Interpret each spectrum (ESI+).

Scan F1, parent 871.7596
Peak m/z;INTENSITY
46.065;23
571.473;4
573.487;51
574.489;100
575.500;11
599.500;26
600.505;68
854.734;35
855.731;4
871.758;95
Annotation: The ion is C55H100NO6+. The selected precursor is its M+1 isotope peak. It comes off at 89.4 min.

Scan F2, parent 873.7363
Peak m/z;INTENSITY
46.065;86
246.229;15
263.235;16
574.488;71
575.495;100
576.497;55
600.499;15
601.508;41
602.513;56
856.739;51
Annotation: By mass alone: 46.065 C2H8N+. No confident formula. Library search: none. It comes off at 89.8 min.

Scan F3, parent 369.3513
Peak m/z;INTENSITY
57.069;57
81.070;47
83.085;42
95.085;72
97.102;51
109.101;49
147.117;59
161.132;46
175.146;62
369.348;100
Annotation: By mass alone: 161.132 C12H17+, 147.117 C11H15+, 109.101 C8H13+, 97.102 C7H13+, 95.085 C7H11+, 83.085 C6H11+, 81.070 C6H9+, 57.069 C4H9+. No confident formula. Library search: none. It comes off at 90.1 min.

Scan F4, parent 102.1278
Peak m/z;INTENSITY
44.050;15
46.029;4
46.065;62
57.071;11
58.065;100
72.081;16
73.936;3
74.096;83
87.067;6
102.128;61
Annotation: Tentatively Triethylamine, CCN(CC)CC or a related isomer (C6H15N, [M+H]+). It comes off at 90.3 min.
Annotated peaks: m/z 102.128 C6H16N+ (precursor); m/z 74.096 C4H12N+; m/z 72.081 C4H10N+; m/z 58.065 C3H8N+; m/z 57.071 C4H9+; m/z 46.065 C2H8N+; m/z 44.050 C2H6N+
Candidates for C6H15N [M+H]+, with the chance of each: Triethylamine, CCN(CC)CC: 48%; not listed: 52%

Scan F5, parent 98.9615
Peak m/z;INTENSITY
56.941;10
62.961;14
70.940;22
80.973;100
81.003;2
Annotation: Reads as inorganic or metal-containing ion. It comes off at 90.6 min.

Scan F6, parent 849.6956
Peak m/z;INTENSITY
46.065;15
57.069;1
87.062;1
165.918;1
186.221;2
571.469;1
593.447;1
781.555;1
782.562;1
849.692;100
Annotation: By mass alone: 57.069 C4H9+, 46.065 C2H8N+. No confident formula. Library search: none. It comes off at 90.8 min.

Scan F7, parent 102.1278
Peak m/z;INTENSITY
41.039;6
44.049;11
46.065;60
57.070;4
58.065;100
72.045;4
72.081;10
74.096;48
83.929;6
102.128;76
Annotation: Tentatively Triethylamine, CCN(CC)CC or a related isomer (C6H15N, [M+H]+). Class: Organonitrogen compounds. It comes off at 90.9 min.
Annotated peaks: m/z 102.128 C6H16N+ (precursor); m/z 74.096 C4H12N+; m/z 72.081 C4H10N+; m/z 58.065 C3H8N+; m/z 46.065 C2H8N+; m/z 44.049 C2H6N+; m/z 41.039 C3H5+
Candidates for C6H15N [M+H]+, with the chance of each: Triethylamine, CCN(CC)CC: 48%; not listed: 52%

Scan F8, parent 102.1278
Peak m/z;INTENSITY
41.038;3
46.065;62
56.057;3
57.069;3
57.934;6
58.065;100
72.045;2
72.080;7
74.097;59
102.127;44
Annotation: Tentatively Triethylamine, CCN(CC)CC or a related isomer (C6H15N, [M+H]+). It comes off at 91.5 min.
Annotated peaks: m/z 102.127 C6H16N+ (precursor); m/z 74.097 C4H12N+; m/z 72.080 C4H10N+; m/z 58.065 C3H8N+; m/z 46.065 C2H8N+
Candidates for C6H15N [M+H]+, with the chance of each: Triethylamine, CCN(CC)CC: 48%; not listed: 52%

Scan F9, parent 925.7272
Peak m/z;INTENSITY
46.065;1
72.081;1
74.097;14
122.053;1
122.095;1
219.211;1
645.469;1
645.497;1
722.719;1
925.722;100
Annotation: The ion is C59H98NaO6+. This ion alone may not settle the call. It comes off at 91.6 min.

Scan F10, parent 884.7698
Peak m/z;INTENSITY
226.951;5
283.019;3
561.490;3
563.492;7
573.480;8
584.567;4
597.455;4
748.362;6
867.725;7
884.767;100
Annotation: Best ion formula, uncertain: C56H102NO6+. It comes off at 91.6 min.

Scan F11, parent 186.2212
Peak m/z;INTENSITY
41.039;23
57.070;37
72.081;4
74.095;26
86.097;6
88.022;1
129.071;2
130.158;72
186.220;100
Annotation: Best ion formula, uncertain: C12H28N+. This spectrum alone may not be enough to confirm it. It comes off at 91.6 min.
Annotated peaks: m/z 186.220 C12H28N+ (precursor); m/z 130.158 C8H20N+; m/z 72.081 C4H10N+; m/z 57.070 C4H9+; m/z 41.039 C3H5+

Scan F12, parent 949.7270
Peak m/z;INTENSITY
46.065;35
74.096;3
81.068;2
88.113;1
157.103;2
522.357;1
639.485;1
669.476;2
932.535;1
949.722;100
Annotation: By mass alone: 74.096 C4H12N+, 46.065 C2H8N+. No confident formula. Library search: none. It comes off at 91.7 min.

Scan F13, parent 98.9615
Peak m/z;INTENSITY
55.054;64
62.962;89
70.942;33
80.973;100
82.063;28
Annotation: Reads as inorganic or metal-containing ion. It comes off at 91.7 min.

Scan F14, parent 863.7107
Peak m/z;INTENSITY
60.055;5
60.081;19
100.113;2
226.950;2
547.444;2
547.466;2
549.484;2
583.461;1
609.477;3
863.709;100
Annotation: Best ion formula, uncertain: C54H96NaO6+. It comes off at 91.9 min.

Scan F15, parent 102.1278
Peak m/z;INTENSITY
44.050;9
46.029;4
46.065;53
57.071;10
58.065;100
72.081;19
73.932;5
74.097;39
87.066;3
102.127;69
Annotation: Tentatively Triethylamine, CCN(CC)CC or a related isomer (C6H15N, [M+H]+). It comes off at 92.1 min.
Annotated peaks: m/z 102.127 C6H16N+ (precursor); m/z 74.097 C4H12N+; m/z 72.081 C4H10N+; m/z 58.065 C3H8N+; m/z 57.071 C4H9+; m/z 46.065 C2H8N+; m/z 44.050 C2H6N+
Candidates for C6H15N [M+H]+, with the chance of each: Triethylamine, CCN(CC)CC: 47%; not listed: 53%

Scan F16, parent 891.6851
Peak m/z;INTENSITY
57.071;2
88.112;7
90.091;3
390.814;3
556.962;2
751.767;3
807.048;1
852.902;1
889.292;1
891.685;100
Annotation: By mass alone: 90.091 C4H12NO+, 88.112 C5H14N+. No confident formula. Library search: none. It comes off at 92.2 min.

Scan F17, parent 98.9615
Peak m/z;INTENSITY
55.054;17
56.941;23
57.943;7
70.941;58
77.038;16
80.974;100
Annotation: Reads as inorganic or metal-containing ion. It comes off at 92.5 min.

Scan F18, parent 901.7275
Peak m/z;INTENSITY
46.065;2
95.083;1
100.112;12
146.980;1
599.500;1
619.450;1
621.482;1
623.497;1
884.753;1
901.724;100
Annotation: The ion is C57H98NaO6+. This ion alone may not settle the call. It comes off at 92.6 min.

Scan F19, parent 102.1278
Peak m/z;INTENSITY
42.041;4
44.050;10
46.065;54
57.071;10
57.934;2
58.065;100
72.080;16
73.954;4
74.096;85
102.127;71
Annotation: Tentatively Triethylamine, CCN(CC)CC or a related isomer (C6H15N, [M+H]+). Class: Organonitrogen compounds. It comes off at 92.7 min.
Annotated peaks: m/z 102.127 C6H16N+ (precursor); m/z 74.096 C4H12N+; m/z 72.080 C4H10N+; m/z 58.065 C3H8N+; m/z 46.065 C2H8N+; m/z 44.050 C2H6N+
Candidates for C6H15N [M+H]+, with the chance of each: Triethylamine, CCN(CC)CC: 48%; not listed: 52%

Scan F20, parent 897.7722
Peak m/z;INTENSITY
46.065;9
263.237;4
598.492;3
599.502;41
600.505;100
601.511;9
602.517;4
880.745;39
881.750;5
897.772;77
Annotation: Best ion formula, uncertain: C57H102NO6+. The selected precursor is its M+1 isotope peak. It comes off at 92.9 min.

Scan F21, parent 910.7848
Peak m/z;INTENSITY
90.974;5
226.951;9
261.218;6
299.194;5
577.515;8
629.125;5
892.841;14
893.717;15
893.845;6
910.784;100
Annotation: Best ion formula, uncertain: C58H104NO6+. It comes off at 93.0 min.

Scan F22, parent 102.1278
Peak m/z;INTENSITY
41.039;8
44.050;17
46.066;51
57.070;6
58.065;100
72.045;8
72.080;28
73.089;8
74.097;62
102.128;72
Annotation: Tentatively Triethylamine, CCN(CC)CC or a related isomer (C6H15N, [M+H]+). Class: Organonitrogen compounds. It comes off at 93.3 min.
Annotated peaks: m/z 102.128 C6H16N+ (precursor); m/z 74.097 C4H12N+; m/z 72.080 C4H10N+; m/z 58.065 C3H8N+; m/z 57.070 C4H9+; m/z 46.066 C2H8N+; m/z 44.050 C2H6N+; m/z 41.039 C3H5+
Candidates for C6H15N [M+H]+, with the chance of each: Triethylamine, CCN(CC)CC: 47%; not listed: 53%

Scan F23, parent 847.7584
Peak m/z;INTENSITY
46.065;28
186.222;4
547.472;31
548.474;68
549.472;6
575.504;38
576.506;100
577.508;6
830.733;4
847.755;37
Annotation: The ion is C53H100NO6+. The selected precursor is its M+1 isotope peak. It comes off at 93.6 min.

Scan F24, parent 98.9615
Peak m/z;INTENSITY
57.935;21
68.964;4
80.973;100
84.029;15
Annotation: Reads as inorganic or metal-containing ion. It comes off at 93.6 min.

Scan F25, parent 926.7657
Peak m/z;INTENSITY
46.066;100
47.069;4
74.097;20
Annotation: By mass alone: 74.097 C4H12N+, 46.066 C2H8N+. No confident formula. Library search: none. It comes off at 93.8 min.

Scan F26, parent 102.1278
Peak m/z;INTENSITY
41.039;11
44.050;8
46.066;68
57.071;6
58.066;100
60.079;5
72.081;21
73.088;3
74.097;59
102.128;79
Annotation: Tentatively Triethylamine, CCN(CC)CC or a related isomer (C6H15N, [M+H]+). It comes off at 93.9 min.
Annotated peaks: m/z 102.128 C6H16N+ (precursor); m/z 74.097 C4H12N+; m/z 72.081 C4H10N+; m/z 58.066 C3H8N+; m/z 46.066 C2H8N+; m/z 44.050 C2H6N+; m/z 41.039 C3H5+
Candidates for C6H15N [M+H]+, with the chance of each: Triethylamine, CCN(CC)CC: 48%; not listed: 52%

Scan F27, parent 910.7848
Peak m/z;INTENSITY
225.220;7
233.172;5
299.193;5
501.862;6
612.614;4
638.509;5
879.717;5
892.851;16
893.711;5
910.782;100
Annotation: Best ion formula, uncertain: C58H104NO6+. It comes off at 94.0 min.

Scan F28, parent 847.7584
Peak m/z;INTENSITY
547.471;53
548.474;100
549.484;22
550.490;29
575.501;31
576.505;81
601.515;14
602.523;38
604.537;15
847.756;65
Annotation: The ion is C53H100NO6+. The selected precursor is its M+1 isotope peak. It comes off at 94.2 min.

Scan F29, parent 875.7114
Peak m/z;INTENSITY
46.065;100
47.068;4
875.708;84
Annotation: The ion is C55H96NaO6+. This ion alone may not settle the call. Much of the strong signal is not assigned to this ion. It comes off at 94.3 min.

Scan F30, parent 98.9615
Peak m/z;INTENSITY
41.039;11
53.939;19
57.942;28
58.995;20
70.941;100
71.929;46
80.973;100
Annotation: Reads as inorganic or metal-containing ion. It comes off at 94.4 min.

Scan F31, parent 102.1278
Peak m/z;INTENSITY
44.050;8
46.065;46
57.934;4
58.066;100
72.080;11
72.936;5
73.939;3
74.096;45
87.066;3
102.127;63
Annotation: Tentatively Triethylamine, CCN(CC)CC or a related isomer (C6H15N, [M+H]+). It comes off at 94.5 min.
Annotated peaks: m/z 102.127 C6H16N+ (precursor); m/z 74.096 C4H12N+; m/z 72.080 C4H10N+; m/z 58.066 C3H8N+; m/z 46.065 C2H8N+; m/z 44.050 C2H6N+
Candidates for C6H15N [M+H]+, with the chance of each: Triethylamine, CCN(CC)CC: 48%; not listed: 52%

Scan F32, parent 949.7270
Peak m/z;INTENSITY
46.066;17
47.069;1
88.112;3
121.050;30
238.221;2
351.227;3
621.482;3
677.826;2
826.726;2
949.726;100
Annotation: By mass alone: 88.112 C5H14N+, 46.066 C2H8N+. No confident formula. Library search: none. It comes off at 94.5 min.

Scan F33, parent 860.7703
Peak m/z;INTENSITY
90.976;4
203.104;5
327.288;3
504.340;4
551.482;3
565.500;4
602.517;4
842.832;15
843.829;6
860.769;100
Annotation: Best ion formula, uncertain: C54H102NO6+. It comes off at 94.6 min.

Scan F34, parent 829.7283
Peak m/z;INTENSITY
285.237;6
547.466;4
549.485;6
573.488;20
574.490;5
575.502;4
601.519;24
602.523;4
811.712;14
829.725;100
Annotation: Best ion formula, uncertain: C53H97O6+. It comes off at 94.7 min.
Annotated peaks: m/z 829.725 C53H97O6+ (precursor); m/z 811.712 C53H95O5+; m/z 601.519 C39H69O4+; m/z 575.502 C37H67O4+; m/z 573.488 C37H65O4+; m/z 549.485 C35H65O4+

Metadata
Organism: Homo sapiens
Instrument: 6545 Q-TOF LC/MS
Study: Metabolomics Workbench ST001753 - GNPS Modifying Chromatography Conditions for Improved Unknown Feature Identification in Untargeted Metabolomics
